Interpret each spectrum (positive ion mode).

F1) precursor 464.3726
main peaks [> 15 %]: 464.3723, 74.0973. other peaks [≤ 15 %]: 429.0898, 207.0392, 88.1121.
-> Ion formula probably C28H50NO4+. This scan alone may not settle the call. Eluted at 11.3 min.
Fragment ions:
  74.0973 = C4H12N+
  88.1121 = C5H14N+
  464.3723 = C28H50NO4+ (precursor)

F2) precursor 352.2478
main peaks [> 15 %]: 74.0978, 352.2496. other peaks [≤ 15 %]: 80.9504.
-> Ion formula probably C20H34NO4+. This scan alone may not settle the call. Eluted at 11.3 min.

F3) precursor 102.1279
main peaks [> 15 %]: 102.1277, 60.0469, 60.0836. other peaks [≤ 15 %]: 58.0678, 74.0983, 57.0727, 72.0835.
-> Ion formula probably C6H16N+. Eluted at 11.5 min.

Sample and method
Run type: pooled QC
Study: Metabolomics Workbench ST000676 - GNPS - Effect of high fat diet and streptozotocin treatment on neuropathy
